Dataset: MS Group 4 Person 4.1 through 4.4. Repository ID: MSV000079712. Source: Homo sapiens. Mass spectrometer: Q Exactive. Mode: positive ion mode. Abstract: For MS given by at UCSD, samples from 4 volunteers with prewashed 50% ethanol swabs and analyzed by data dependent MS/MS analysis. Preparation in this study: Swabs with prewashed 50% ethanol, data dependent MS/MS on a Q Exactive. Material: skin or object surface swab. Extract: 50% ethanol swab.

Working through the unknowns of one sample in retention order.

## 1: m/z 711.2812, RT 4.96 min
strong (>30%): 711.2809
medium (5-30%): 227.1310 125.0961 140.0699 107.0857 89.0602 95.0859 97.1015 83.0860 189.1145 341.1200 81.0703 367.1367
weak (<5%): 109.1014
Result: Small ions: 125.0961 C8H13O+, 109.1014 C8H13+, 107.0857 C8H11+, 97.1015 C7H13+, 95.0859 C7H11+, 89.0602 C4H9O2+, 83.0860 C6H11+, 81.0703 C6H9+. Often a marker: 89.0602 (polyethylene glycol unit); isomers are possible.

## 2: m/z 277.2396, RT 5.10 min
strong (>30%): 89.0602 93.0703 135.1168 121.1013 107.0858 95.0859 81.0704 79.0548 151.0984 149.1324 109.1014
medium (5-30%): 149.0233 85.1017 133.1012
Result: Small ions: 89.0602 C4H9O2+, 85.1017 C6H13+. Often a marker: 89.0602 (polyethylene glycol unit); isomers are possible.

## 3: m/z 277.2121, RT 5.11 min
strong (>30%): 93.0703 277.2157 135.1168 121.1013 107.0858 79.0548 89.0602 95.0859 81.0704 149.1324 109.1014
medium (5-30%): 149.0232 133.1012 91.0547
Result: Ion formula probably C16H30NaO2+. Another ion of the same compound would help confirm this. Estimated probability 0.54.
Peaks:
  m/z 277.2157 C16H30NaO2+ (precursor)
  m/z 149.1324 C11H17+
  m/z 135.1168 C10H15+
  m/z 121.1013 C9H13+
  m/z 109.1014 C8H13+
  m/z 107.0858 C8H11+
  m/z 95.0859 C7H11+
  m/z 93.0703 C7H9+
  m/z 91.0547 C7H7+
  m/z 81.0704 C6H9+
  m/z 79.0548 C6H7+

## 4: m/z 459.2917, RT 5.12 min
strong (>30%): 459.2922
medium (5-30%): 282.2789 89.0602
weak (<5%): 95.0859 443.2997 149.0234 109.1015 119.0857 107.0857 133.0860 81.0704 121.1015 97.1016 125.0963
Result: Small ions: 125.0963 C8H13O+, 121.1015 C9H13+, 119.0857 C9H11+, 109.1015 C8H13+, 107.0857 C8H11+, 97.1016 C7H13+, 95.0859 C7H11+, 89.0602 C4H9O2+, 81.0704 C6H9+. Often a marker: 89.0602 (polyethylene glycol unit); isomers are possible.

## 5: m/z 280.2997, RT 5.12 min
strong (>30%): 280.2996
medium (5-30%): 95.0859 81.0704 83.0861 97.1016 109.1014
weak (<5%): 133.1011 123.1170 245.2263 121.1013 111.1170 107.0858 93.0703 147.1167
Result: Likely formula C19H37N ([M+H]+, ion C19H38N+). Estimated probability 0.83.
Peaks:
  m/z 280.2996 C19H38N+ (precursor)
  m/z 123.1170 C9H15+
  m/z 121.1013 C9H13+
  m/z 111.1170 C8H15+
  m/z 109.1014 C8H13+
  m/z 107.0858 C8H11+
  m/z 97.1016 C7H13+
  m/z 95.0859 C7H11+
  m/z 93.0703 C7H9+
  m/z 83.0861 C6H11+
  m/z 81.0704 C6H9+

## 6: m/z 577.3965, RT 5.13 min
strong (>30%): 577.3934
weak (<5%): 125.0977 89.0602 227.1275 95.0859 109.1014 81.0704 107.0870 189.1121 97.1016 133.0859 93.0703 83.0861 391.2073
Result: Small ions: 109.1014 C8H13+, 97.1016 C7H13+, 95.0859 C7H11+, 93.0703 C7H9+, 89.0602 C4H9O2+, 83.0861 C6H11+, 81.0704 C6H9+. Often a marker: 89.0602 (polyethylene glycol unit); isomers are possible.

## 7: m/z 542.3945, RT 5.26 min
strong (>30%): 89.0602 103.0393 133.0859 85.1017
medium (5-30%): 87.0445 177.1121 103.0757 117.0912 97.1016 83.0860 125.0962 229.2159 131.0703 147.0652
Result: Small ions: 131.0703 C6H11O3+, 125.0962 C8H13O+, 117.0912 C6H13O2+, 103.0757 C5H11O2+, 103.0393 C4H7O3+, 97.1016 C7H13+, 89.0602 C4H9O2+, 87.0445 C4H7O2+, 85.1017 C6H13+, 83.0860 C6H11+. Often a marker: 89.0602 (polyethylene glycol unit); isomers are possible.

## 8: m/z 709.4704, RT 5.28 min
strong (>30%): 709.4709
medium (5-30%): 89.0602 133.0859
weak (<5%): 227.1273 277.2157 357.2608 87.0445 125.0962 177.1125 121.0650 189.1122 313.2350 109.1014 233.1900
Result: Likely formula C34H70O13 ([M+Na]+, ion C34H70NaO13+). Another ion of the same compound would help confirm this. Estimated probability 0.76.
Peaks:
  m/z 709.4709 C34H70NaO13+ (precursor)
  m/z 357.2608 C18H38NaO5+
  m/z 313.2350 C16H34NaO4+
  m/z 277.2157 C18H29O2+
  m/z 233.1900 C16H25O+
  m/z 227.1273 C12H19O4+
  m/z 189.1122 C9H17O4+
  m/z 177.1125 C8H17O4+
  m/z 125.0962 C8H13O+
  m/z 121.0650 C8H9O+
  m/z 109.1014 C8H13+
  m/z 89.0602 C4H9O2+
  m/z 87.0445 C4H7O2+

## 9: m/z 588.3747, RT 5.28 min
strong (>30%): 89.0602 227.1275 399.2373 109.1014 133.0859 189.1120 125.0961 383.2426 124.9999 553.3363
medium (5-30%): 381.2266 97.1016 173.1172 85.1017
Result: Ion formula probably C30H54NO10+.
Peaks:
  m/z 553.3363 C30H49O9+
  m/z 399.2373 C21H35O7+
  m/z 383.2426 C21H35O6+
  m/z 381.2266 C21H33O6+
  m/z 227.1275 C12H19O4+
  m/z 189.1120 C9H17O4+
  m/z 173.1172 C9H17O3+
  m/z 125.0961 C8H13O+
  m/z 109.1014 C8H13+
  m/z 97.1016 C7H13+
  m/z 89.0602 C4H9O2+
  m/z 85.1017 C6H13+

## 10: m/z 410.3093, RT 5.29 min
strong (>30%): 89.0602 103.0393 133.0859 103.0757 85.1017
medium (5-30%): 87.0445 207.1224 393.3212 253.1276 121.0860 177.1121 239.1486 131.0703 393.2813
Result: Candidate ion formulas, none certain: C20H44NO7+ (89% of fragment height). Small ions: 131.0703 C6H11O3+, 121.0860 C5H13O3+, 103.0757 C5H11O2+, 103.0393 C4H7O3+, 89.0602 C4H9O2+, 87.0445 C4H7O2+, 85.1017 C6H13+. Often a marker: 89.0602 (polyethylene glycol unit); isomers are possible.

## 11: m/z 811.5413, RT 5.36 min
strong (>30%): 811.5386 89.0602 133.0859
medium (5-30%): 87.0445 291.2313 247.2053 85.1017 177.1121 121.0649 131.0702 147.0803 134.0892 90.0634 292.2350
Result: Ion formula probably C39H80NaO15+. Another ion of the same compound would help confirm this. Estimated probability 0.67.
Peaks:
  m/z 811.5386 C39H80NaO15+ (precursor)
  m/z 291.2313 C19H31O2+
  m/z 247.2053 C17H27O+
  m/z 177.1121 C8H17O4+
  m/z 147.0803 C10H11O+
  m/z 131.0702 C6H11O3+
  m/z 121.0649 C8H9O+
  m/z 89.0602 C4H9O2+
  m/z 87.0445 C4H7O2+
  m/z 85.1017 C6H13+

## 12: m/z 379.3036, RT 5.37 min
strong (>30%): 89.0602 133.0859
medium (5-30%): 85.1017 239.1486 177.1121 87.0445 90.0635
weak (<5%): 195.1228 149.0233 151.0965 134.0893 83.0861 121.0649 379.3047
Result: [M+H]+ of C20H42O6; a weak lead is 2-[2-[2-[2-(2-decoxyethoxy)ethoxy]ethoxy]ethoxy]ethanol, CCCCCCCCCCOCCOCCOCCOCCOCCO or something close to it. Class: Organooxygen compounds. Estimated probability 0.63.
Chance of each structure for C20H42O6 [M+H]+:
  2-[2-[2-[2-(2-decoxyethoxy)ethoxy]ethoxy]ethoxy]ethanol, CCCCCCCCCCOCCOCCOCCOCCOCCO, p=0.63
  CCCCCCC(C)CCOCCOCCOCCOCCOCCO, p=0.06
  other, p=0.31
Peaks:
  m/z 379.3047 C20H43O6+ (precursor)
  m/z 239.1486 C10H23O6+
  m/z 195.1228 C8H19O5+
  m/z 177.1121 C8H17O4+
  m/z 89.0602 C4H9O2+
  m/z 87.0445 C4H7O2+
  m/z 85.1017 C6H13+

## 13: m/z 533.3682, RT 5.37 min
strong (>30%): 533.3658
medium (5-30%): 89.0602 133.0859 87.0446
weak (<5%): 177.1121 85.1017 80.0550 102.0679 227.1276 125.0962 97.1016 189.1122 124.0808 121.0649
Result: Candidate ion formulas, none certain: C28H53O9+ (91% of fragment height). The first would be C28H52O9 as [M+H]+. Assuming C28H53O9+: main product ions: 227.1276 C12H19O4+, 189.1122 C9H17O4+, 177.1121 C8H17O4+, 125.0962 C8H13O+, 121.0649 C8H9O+, 97.1016 C7H13+, 89.0602 C4H9O2+, 87.0446 C4H7O2+, 85.1017 C6H13+.

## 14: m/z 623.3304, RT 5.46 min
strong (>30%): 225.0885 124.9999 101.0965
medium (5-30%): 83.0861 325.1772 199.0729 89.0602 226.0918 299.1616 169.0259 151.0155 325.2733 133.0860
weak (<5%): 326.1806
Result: Candidate ion formulas, none certain: C33H48N2NaO8+ (98% of fragment height). Small ions: 101.0965 C6H13O+, 89.0602 C4H9O2+, 83.0861 C6H11+.

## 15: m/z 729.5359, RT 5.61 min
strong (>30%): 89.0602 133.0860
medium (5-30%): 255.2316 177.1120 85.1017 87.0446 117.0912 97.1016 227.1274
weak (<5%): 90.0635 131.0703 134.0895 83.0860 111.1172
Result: Ion formula probably C37H77O13+. Another ion of the same compound would help confirm this. Estimated probability 0.73.
Peaks:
  m/z 255.2316 C16H31O2+
  m/z 227.1274 C12H19O4+
  m/z 177.1120 C8H17O4+
  m/z 117.0912 C6H13O2+
  m/z 97.1016 C7H13+
  m/z 89.0602 C4H9O2+
  m/z 87.0446 C4H7O2+
  m/z 85.1017 C6H13+

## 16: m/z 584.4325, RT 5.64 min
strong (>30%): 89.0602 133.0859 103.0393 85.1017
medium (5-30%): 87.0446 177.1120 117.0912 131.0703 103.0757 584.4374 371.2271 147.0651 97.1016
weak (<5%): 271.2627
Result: [M+NH4]+ of C29H58O10; a weak lead is CCCCCCCCCCCCCOCCOCCOCCOCCOCCOCCOCCOCC(=O)O or something close to it. Class: Carboxylic acids and derivatives. Estimated probability 0.51.
Chance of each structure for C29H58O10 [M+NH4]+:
  CCCCCCCCCCCCCOCCOCCOCCOCCOCCOCCOCCOCC(=O)O, p=0.41
  other, p=0.59
Peaks:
  m/z 584.4374 C29H62NO10+ (precursor)
  m/z 371.2271 C16H35O9+
  m/z 271.2627 C17H35O2+
  m/z 177.1120 C8H17O4+
  m/z 147.0651 C6H11O4+
  m/z 131.0703 C6H11O3+
  m/z 117.0912 C6H13O2+
  m/z 103.0757 C5H11O2+
  m/z 103.0393 C4H7O3+
  m/z 97.1016 C7H13+
  m/z 89.0602 C4H9O2+
  m/z 87.0446 C4H7O2+
  m/z 85.1017 C6H13+

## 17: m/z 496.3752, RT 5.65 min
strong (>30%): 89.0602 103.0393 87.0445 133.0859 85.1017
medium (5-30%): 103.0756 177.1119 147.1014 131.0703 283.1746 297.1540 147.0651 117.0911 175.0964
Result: Candidate ion formulas, none certain: C25H55NO6P+ (87% of fragment height). Small ions: 131.0703 C6H11O3+, 117.0911 C6H13O2+, 103.0756 C5H11O2+, 103.0393 C4H7O3+, 89.0602 C4H9O2+, 87.0445 C4H7O2+, 85.1017 C6H13+. Often a marker: 89.0602 (polyethylene glycol unit); isomers are possible.

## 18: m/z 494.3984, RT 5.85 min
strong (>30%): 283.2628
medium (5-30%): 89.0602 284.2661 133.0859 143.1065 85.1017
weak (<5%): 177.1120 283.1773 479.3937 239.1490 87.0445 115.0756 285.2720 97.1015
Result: Small ions: 89.0602 C4H9O2+, 85.1017 C6H13+. Often a marker: 89.0602 (polyethylene glycol unit); isomers are possible.

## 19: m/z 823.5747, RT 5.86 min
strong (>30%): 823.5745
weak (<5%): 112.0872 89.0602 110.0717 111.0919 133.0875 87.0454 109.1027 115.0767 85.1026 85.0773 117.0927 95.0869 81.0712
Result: Ion formula probably C41H84NaO14+. Another ion of the same compound would help confirm this.

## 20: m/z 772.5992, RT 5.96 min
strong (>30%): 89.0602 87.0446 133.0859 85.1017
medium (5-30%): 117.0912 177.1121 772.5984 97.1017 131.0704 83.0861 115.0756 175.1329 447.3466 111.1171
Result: Small ions: 131.0704 C6H11O3+, 117.0912 C6H13O2+, 115.0756 C6H11O2+, 111.1171 C8H15+, 97.1017 C7H13+, 89.0602 C4H9O2+, 87.0446 C4H7O2+, 85.1017 C6H13+, 83.0861 C6H11+. Often a marker: 89.0602 (polyethylene glycol unit); isomers are possible.

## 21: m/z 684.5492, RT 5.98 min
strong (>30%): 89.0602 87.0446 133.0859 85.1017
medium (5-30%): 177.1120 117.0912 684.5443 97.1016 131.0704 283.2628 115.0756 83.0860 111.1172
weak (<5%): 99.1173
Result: Small ions: 131.0704 C6H11O3+, 117.0912 C6H13O2+, 115.0756 C6H11O2+, 111.1172 C8H15+, 97.1016 C7H13+, 89.0602 C4H9O2+, 87.0446 C4H7O2+, 85.1017 C6H13+, 83.0860 C6H11+. Often a marker: 89.0602 (polyethylene glycol unit); isomers are possible.

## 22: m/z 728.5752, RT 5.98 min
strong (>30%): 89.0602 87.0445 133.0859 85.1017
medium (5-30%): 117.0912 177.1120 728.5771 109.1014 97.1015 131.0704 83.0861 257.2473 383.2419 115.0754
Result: Small ions: 131.0704 C6H11O3+, 117.0912 C6H13O2+, 115.0754 C6H11O2+, 109.1014 C8H13+, 97.1015 C7H13+, 89.0602 C4H9O2+, 87.0445 C4H7O2+, 85.1017 C6H13+, 83.0861 C6H11+. Often a marker: 89.0602 (polyethylene glycol unit); isomers are possible.

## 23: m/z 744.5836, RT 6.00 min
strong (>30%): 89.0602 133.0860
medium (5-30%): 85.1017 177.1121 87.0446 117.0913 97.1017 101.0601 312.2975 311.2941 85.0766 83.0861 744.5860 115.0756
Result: [M+NH4]+ of C38H78O12; a weak lead is CCCCCCCCCCCCCCCCOCCOCCOCCOCCOCCOCCOCCOCCOCCOCCOCCO or something close to it. Class: Organooxygen compounds. Estimated probability 0.61.
Chance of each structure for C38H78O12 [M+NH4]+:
  CCCCCCCCCCCCCCCCOCCOCCOCCOCCOCCOCCOCCOCCOCCOCCOCCO, p=0.61
  other, p=0.39
Peaks:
  m/z 744.5860 C38H82NO12+ (precursor)
  m/z 311.2941 C20H39O2+
  m/z 177.1121 C8H17O4+
  m/z 117.0913 C6H13O2+
  m/z 115.0756 C6H11O2+
  m/z 101.0601 C5H9O2+
  m/z 97.1017 C7H13+
  m/z 89.0602 C4H9O2+
  m/z 87.0446 C4H7O2+
  m/z 85.1017 C6H13+
  m/z 83.0861 C6H11+

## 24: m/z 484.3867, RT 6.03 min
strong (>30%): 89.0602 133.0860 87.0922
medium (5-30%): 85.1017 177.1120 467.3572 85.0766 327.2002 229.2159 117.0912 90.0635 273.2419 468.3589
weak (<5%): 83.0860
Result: [M+NH4]+ of C24H50O8; a weak lead is CCCCCCCCCCOCCOCCOCCOCCOCCOCCOCCO or something close to it. Class: Organooxygen compounds. Estimated probability 0.52.
Chance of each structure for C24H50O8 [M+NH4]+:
  CCCCCCCCCCOCCOCCOCCOCCOCCOCCOCCO, p=0.30
  other, p=0.70
Peaks:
  m/z 467.3572 C24H51O8+
  m/z 327.2002 C14H31O8+
  m/z 229.2159 C14H29O2+
  m/z 177.1120 C8H17O4+
  m/z 117.0912 C6H13O2+
  m/z 89.0602 C4H9O2+
  m/z 85.1017 C6H13+
  m/z 83.0860 C6H11+

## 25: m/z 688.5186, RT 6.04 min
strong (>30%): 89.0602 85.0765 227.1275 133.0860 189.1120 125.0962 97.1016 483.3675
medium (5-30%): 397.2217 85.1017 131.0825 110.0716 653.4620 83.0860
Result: Small ions: 125.0962 C8H13O+, 97.1016 C7H13+, 89.0602 C4H9O2+, 85.1017 C6H13+, 85.0765 C4H9N2+, 83.0860 C6H11+. Often a marker: 89.0602 (polyethylene glycol unit); isomers are possible.

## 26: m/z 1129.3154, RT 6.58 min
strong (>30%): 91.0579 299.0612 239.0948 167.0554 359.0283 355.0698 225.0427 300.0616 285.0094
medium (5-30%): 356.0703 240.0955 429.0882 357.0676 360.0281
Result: Reads as siloxane background ion. Estimated probability 0.95.

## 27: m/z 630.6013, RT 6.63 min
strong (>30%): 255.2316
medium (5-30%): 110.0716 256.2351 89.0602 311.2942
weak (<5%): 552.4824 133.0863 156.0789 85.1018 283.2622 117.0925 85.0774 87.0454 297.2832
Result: Candidate ion formulas, none certain: C38H80NO5+ (54% of fragment height). The first would be C38H76O5 as [M+NH4]+. Assuming C38H80NO5+: assigned ions: 311.2942 C20H39O2+, 255.2316 C16H31O2+.

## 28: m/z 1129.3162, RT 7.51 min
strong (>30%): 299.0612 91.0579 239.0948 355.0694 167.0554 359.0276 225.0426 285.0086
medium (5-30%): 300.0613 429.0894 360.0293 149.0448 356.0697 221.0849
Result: Reads as siloxane background ion. Estimated probability 0.95.

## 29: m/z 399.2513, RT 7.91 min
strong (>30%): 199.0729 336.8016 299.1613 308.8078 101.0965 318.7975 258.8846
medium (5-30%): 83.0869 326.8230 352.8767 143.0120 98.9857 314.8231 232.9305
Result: Tentatively Tri(butoxyethyl)phosphate, CCCCOCCOP(=O)(OCCOCCCC)OCCOCCCC (C18H39O7P, [M+H]+). Some main peaks are unassigned, so the spectrum may be mixed.
